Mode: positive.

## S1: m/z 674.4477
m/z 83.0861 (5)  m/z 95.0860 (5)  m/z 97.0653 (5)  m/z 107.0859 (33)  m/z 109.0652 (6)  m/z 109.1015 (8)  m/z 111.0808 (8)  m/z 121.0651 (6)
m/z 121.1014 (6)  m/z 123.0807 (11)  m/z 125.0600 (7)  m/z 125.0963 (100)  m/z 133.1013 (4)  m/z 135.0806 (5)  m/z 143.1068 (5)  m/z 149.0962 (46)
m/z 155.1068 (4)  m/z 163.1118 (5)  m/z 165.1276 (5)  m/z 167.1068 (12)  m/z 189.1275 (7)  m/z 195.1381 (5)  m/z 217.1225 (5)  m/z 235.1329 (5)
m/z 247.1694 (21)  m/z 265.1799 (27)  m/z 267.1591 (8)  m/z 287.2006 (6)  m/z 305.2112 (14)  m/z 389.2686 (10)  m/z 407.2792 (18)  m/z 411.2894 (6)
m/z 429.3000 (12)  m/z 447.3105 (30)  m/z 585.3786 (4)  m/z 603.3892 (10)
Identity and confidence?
Tentatively Monensin B, COC(C(C)C(=O)O)C(C)C1OC2(CCC(C)(C3CCC(C)(C4OC(C5OC(O)(CO)C(C)CC5C)CC4C)O3)O2)CC(O)C1C or a related isomer (C35H60O11, [M+NH4]+). Likely class: Fatty Acyls. Elutes at 11.0 min.
Candidates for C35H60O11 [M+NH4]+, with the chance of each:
  Monensin B, COC(C(C)C(=O)O)C(C)C1OC2(CCC(C)(C3CCC(C)(C4OC(C5OC(O)(CO)C(C)CC5C)CC4C)O3)O2)CC(O)C1C (0.42)
  CCC1(C2OC(C3OC(O)(CO)C(C)CC3C)CC2C)CCC(C2(C)CCC3(CC(O)C(C)C(C(C)C(O)C(C)C(=O)O)O3)O2)O1 (0.05)
  something else (0.53)
Assigned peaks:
  83.0861: C6H11+
  95.0860: C7H11+
  97.0653: C6H9O+
  107.0859: C8H11+
  109.0652: C7H9O+
  109.1015: C8H13+
  111.0808: C7H11O+
  121.0651: C8H9O+
  121.1014: C9H13+
  123.0807: C8H11O+
  125.0600: C7H9O2+
  125.0963: C8H13O+
  133.1013: C10H13+
  135.0806: C9H11O+
  143.1068: C8H15O2+
  149.0962: C10H13O+
  155.1068: C9H15O2+
  163.1118: C11H15O+
  165.1276: C11H17O+
  167.1068: C10H15O2+
  189.1275: C13H17O+
  195.1381: C12H19O2+
  217.1225: C14H17O2+
  235.1329: C14H19O3+
  247.1694: C16H23O2+
  265.1799: C16H25O3+
  267.1591: C15H23O4+
  287.2006: C19H27O2+
  305.2112: C19H29O3+
  407.2792: C24H39O5+
  585.3786: C35H53O7+ loss of H11NO4
  603.3892: C35H55O8+ loss of H9NO3

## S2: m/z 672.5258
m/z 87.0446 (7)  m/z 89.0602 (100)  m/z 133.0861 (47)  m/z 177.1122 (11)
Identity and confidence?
Likely CCCCCCCCCCCCCCOCCOCCOCCOCCOCCOCCOCCOCCOCCOCCO or a close isomer (C34H70O11, [M+NH4]+). Likely class: Organooxygen compounds. Elutes at 10.8 min.
Candidates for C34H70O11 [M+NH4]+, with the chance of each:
  CCCCCCCCCCCCCCOCCOCCOCCOCCOCCOCCOCCOCCOCCOCCO (0.74)
  something else (0.26)
Assigned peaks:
  87.0446: C4H7O2+
  89.0602: C4H9O2+
  133.0861: C6H13O3+
  177.1122: C8H17O4+

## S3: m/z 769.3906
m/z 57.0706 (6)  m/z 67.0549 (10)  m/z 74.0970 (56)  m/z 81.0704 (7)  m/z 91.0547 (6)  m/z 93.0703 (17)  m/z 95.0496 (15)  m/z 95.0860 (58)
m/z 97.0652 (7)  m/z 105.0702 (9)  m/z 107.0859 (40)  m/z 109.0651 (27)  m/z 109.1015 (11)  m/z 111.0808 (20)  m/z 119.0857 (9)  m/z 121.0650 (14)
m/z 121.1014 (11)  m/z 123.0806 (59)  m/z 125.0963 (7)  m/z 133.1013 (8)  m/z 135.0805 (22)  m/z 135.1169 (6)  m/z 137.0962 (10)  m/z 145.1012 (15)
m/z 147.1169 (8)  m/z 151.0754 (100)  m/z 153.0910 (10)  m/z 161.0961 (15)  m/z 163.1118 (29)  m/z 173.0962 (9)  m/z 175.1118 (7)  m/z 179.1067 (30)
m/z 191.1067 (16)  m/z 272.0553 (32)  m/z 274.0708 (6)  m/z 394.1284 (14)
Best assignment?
Tentatively CCCNCc1c2c(O)c3c(O)c(C)c4c(c3c1O)C(=O)C(C)(OC=CC(OC)C(C)C(OC(C)=O)C(C)C(O)C(C)C(O)C(C)C=CC=C(C)C(=O)N2)O4 or a related isomer (C41H56N2O12, [M+H]+). Elutes at 11.1 min.
Candidates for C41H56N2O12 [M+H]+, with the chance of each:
  CCN(CC)C(=O)COc1cc2c(O)c3c(O)c(C)c4c(c13)C(=O)C(C)(OC=CC(OC)C(C)C(O)C(C)C(O)C(C)C(O)C(C)C=CC=C(C)C(=O)N2)O4 (0.29)
  CCCNCc1c2c(O)c3c(O)c(C)c4c(c3c1O)C(=O)C(C)(OC=CC(OC)C(C)C(OC(C)=O)C(C)C(O)C(C)C(O)C(C)C=CC=C(C)C(=O)N2)O4 (0.07)
  something else (0.64)
Assigned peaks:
  57.0706: C4H9+
  67.0549: C5H7+
  74.0970: C4H12N+
  81.0704: C6H9+
  91.0547: C7H7+
  93.0703: C7H9+
  95.0496: C6H7O+
  95.0860: C7H11+
  97.0652: C6H9O+
  105.0702: C8H9+
  107.0859: C8H11+
  109.0651: C7H9O+
  109.1015: C8H13+
  111.0808: C7H11O+
  119.0857: C9H11+
  121.0650: C8H9O+
  121.1014: C9H13+
  123.0806: C8H11O+
  125.0963: C8H13O+
  133.1013: C10H13+
  135.0805: C9H11O+
  135.1169: C10H15+
  137.0962: C9H13O+
  145.1012: C11H13+
  147.1169: C11H15+
  151.0754: C9H11O2+
  153.0910: C9H13O2+
  161.0961: C11H13O+
  163.1118: C11H15O+
  173.0962: C12H13O+
  175.1118: C12H15O+
  179.1067: C11H15O2+
  191.1067: C12H15O2+
  272.0553: C14H10NO5+
  274.0708: C14H12NO5+
  394.1284: C22H20NO6+

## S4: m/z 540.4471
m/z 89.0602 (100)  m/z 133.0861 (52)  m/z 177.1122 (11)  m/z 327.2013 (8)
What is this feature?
Tentatively CCCCCCCCCCCCCCOCCOCCOCCOCCOCCOCCOCCO or a related isomer (C28H58O8, [M+NH4]+). Likely class: Organooxygen compounds. Elutes at 10.8 min.
Candidates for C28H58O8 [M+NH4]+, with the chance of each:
  CCCCCCCCCCCCCCOCCOCCOCCOCCOCCOCCOCCO (0.60)
  something else (0.40)
Assigned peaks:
  327.2013: C14H31O8+

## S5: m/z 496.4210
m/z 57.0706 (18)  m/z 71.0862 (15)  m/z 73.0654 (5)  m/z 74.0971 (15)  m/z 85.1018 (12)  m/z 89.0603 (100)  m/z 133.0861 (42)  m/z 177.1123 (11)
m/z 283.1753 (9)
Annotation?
Tentatively 3,6,9,12,15,18-Hexaoxadotriacontan-1-ol, CCCCCCCCCCCCCCOCCOCCOCCOCCOCCOCCO or a related isomer (C26H54O7, [M+NH4]+). Likely class: Organooxygen compounds. Elutes at 11.0 min.
Candidates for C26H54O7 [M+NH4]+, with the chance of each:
  3,6,9,12,15,18-Hexaoxadotriacontan-1-ol, CCCCCCCCCCCCCCOCCOCCOCCOCCOCCOCCO (0.58)
  something else (0.42)
Assigned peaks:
  57.0706: C4H9+
  71.0862: C5H11+
  73.0654: C4H9O+
  85.1018: C6H13+
  283.1753: C12H27O7+

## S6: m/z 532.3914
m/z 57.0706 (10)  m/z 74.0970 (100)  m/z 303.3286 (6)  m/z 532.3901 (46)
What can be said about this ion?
Tentative composition C32H55NO3P+. A better scan would help confirm this. Elutes at 11.5 min.
Assigned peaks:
  57.0706: C4H9+
  532.3901: precursor

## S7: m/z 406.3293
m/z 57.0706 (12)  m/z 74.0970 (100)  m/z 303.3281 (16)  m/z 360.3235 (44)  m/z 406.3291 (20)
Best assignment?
Tentative composition C23H45NNaO3+. A better scan would help confirm this. Elutes at 11.1 min.
Candidates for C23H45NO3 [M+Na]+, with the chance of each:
  Serinolamide A, CCCCCCCCCCCCCC=CCCC(=O)N(C)C(CO)COC (0.21)
  something else (0.79)
Assigned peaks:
  57.0706: C4H9+
  74.0970: C4H12N+
  360.3235: C22H43NNaO+ loss of CH2O2
  406.3291: precursor

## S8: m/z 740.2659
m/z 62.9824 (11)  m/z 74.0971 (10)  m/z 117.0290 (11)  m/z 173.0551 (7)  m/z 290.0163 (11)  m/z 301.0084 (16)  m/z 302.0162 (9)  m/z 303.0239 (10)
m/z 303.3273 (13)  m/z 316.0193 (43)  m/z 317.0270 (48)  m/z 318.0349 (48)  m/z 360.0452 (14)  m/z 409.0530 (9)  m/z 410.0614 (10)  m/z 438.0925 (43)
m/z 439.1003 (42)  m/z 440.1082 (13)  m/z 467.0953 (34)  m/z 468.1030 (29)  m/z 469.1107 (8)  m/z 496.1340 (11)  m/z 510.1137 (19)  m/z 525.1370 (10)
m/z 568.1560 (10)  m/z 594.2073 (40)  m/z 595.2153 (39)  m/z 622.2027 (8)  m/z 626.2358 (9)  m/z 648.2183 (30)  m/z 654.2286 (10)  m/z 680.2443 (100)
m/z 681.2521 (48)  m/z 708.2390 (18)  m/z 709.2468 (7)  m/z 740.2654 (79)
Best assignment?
Mass differences fit CH4O to 708.2390, C2H4O2 to 680.2443, C6H10O4 to 594.2073. No confident formula. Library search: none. Elutes at 11.3 min.

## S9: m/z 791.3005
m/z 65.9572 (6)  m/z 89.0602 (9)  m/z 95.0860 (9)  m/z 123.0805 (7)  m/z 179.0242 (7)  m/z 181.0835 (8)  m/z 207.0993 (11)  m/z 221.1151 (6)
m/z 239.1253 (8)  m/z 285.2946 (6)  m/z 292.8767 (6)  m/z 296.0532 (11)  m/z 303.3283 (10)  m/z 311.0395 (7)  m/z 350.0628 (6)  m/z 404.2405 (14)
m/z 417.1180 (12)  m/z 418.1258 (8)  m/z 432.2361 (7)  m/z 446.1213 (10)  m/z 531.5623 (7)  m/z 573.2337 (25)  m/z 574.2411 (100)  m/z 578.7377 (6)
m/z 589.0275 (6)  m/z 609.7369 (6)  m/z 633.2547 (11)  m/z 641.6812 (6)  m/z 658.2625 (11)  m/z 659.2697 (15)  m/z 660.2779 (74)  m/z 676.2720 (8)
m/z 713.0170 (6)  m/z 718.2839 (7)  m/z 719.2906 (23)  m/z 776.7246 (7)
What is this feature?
Fragments with one fitting formula: 123.0805 C8H11O+, 95.0860 C7H11+, 89.0602 C4H9O2+. No confident formula. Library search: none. Elutes at 11.2 min.

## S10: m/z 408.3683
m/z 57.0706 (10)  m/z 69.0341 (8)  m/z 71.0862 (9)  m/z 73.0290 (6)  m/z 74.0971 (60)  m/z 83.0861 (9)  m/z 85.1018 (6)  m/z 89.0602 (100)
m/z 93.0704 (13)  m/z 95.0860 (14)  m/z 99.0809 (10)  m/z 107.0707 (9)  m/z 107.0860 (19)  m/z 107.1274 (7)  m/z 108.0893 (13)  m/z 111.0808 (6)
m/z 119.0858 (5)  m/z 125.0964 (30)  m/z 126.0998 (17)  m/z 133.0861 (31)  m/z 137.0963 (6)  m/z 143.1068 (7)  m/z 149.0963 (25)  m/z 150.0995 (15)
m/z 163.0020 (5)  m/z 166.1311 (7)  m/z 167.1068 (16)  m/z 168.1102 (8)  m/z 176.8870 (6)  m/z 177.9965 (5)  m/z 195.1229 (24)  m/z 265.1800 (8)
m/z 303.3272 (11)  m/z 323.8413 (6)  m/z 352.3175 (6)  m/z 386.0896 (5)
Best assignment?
Tentative composition C22H50NO5+. Elutes at 11.0 min.
Assigned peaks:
  57.0706: C4H9+
  69.0341: C4H5O+
  71.0862: C5H11+
  73.0290: C3H5O2+
  83.0861: C6H11+
  85.1018: C6H13+
  93.0704: C7H9+
  95.0860: C7H11+
  99.0809: C6H11O+
  107.0707: C4H11O3+
  107.0860: C8H11+
  111.0808: C7H11O+
  119.0858: C9H11+
  125.0964: C8H13O+
  137.0963: C9H13O+
  143.1068: C8H15O2+
  149.0963: C10H13O+
  167.1068: C10H15O2+
  195.1229: C8H19O5+

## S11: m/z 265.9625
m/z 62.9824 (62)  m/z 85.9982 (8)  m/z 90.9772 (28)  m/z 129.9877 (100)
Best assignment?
Reads as inorganic or metal-containing ion. Elutes at 11.3 min.

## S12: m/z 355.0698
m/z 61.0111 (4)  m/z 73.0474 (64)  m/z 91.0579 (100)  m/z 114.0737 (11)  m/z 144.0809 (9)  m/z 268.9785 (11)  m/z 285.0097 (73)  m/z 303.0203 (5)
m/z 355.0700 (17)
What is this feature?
Reads as siloxane background ion. Elutes at 11.1 min.

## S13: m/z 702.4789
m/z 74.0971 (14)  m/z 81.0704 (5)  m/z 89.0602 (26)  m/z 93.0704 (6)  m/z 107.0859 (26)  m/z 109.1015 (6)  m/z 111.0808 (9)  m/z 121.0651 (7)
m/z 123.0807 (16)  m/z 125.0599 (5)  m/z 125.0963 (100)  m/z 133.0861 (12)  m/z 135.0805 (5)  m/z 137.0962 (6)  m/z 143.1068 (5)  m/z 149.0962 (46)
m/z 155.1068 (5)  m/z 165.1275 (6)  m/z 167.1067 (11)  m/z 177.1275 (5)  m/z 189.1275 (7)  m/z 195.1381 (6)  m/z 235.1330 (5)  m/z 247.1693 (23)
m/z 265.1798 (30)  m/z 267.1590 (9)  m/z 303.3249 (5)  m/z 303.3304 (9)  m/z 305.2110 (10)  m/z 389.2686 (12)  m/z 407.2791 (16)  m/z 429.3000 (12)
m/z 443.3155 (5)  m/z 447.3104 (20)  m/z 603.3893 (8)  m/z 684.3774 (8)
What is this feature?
Ion C37H68NO11+, likely [M+NH4]+ of C37H64O11; structure open. Likely class: Fatty Acyls. Elutes at 11.0 min.
Candidates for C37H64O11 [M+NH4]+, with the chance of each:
  CCC1(C2OC(C3OC(O)(CO)C(C)CC3C)CC2C)CCC(C2(C)CCC3(CC(O)C(C)C(C(C)C(OC)C(C)C(=O)OC)O3)O2)O1 (0.04)
  CCC1(C2OC(C3OC(CO)(OC)C(C)CC3C)CC2C)CCC(C2(C)CCC3(CC(O)C(C)C(C(C)C(OC)C(C)C(=O)O)O3)O2)O1 (0.04)
  CCC1(C2CCC(CC)(C3OC(C4OC(O)(CO)C(C)CC4C)CC3C)O2)CCC2(CC(O)C(C)C(C(C)C(OC)C(C)C(=O)O)O2)O1 (0.04)
  something else (0.88)
Assigned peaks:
  81.0704: C6H9+
  93.0704: C7H9+
  107.0859: C8H11+
  109.1015: C8H13+
  111.0808: C7H11O+
  121.0651: C8H9O+
  123.0807: C8H11O+
  125.0599: C7H9O2+
  125.0963: C8H13O+
  135.0805: C9H11O+
  137.0962: C9H13O+
  143.1068: C8H15O2+
  149.0962: C10H13O+
  155.1068: C9H15O2+
  165.1275: C11H17O+
  167.1067: C10H15O2+
  177.1275: C12H17O+
  189.1275: C13H17O+
  195.1381: C12H19O2+
  235.1330: C14H19O3+
  247.1693: C16H23O2+
  265.1798: C16H25O3+
  267.1590: C15H23O4+
  305.2110: C19H29O3+
  407.2791: C24H39O5+
  603.3893: C35H55O8+ loss of C2H13NO3

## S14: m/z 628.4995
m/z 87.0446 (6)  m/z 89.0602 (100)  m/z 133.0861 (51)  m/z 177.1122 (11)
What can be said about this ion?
Tentatively CCCCCCCCCCCCCCOCCOCCOCCOCCOCCOCCOCCOCCOCCO or a related isomer (C32H66O10, [M+NH4]+). Likely class: Organooxygen compounds. Elutes at 10.8 min.
Candidates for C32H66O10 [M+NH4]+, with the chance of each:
  CCCCCCCCCCCCCCOCCOCCOCCOCCOCCOCCOCCOCCOCCO (0.66)
  something else (0.34)
Assigned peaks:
  87.0446: C4H7O2+
  89.0602: C4H9O2+
  133.0861: C6H13O3+
  177.1122: C8H17O4+

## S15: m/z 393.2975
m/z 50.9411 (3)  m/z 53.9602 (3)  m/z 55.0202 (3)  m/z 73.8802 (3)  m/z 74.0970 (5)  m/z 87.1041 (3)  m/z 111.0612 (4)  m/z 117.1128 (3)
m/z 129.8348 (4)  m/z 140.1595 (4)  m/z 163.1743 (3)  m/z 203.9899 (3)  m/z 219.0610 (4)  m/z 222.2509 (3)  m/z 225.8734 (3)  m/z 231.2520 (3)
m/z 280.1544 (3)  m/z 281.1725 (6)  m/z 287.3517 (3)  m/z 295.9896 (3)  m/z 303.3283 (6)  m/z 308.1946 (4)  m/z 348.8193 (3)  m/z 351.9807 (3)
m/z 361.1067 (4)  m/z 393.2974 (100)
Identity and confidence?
Composition C22H42NaO4+; not identified further. This ion alone may not settle the call. Elutes at 11.4 min.

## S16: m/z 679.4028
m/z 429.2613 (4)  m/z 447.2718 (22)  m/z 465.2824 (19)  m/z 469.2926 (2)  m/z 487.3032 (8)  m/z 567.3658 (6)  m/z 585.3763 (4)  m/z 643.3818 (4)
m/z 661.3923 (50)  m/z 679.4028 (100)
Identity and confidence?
Tentatively Monensin B, COC(C(C)C(=O)O)C(C)C1OC2(CCC(C)(C3CCC(C)(C4OC(C5OC(O)(CO)C(C)CC5C)CC4C)O3)O2)CC(O)C1C or a related isomer (C35H60O11, [M+Na]+). Likely class: Fatty Acyls. Elutes at 11.0 min.
Candidates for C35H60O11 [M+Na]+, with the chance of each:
  Monensin B, COC(C(C)C(=O)O)C(C)C1OC2(CCC(C)(C3CCC(C)(C4OC(C5OC(O)(CO)C(C)CC5C)CC4C)O3)O2)CC(O)C1C (0.43)
  something else (0.57)
Assigned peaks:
  429.2613: C24H38NaO5+
  447.2718: C24H40NaO6+
  465.2824: C24H42NaO7+
  469.2926: C27H42NaO5+
  487.3032: C27H44NaO6+ loss of C8H16O5
  585.3763: C33H54NaO7+ loss of C2H6O4
  661.3923: C35H58NaO10+ loss of H2O
  679.4028: precursor

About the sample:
Instrument: Q Exactive HF
Preparation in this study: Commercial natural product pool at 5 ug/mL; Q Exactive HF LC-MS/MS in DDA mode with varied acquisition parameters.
Dose: 5 ug/mL
Method: DDA, MS2 resolution 120K
Material: commercial natural products pool
Title: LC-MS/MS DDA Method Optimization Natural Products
Tags: Natural compounds, Parameters, DDA
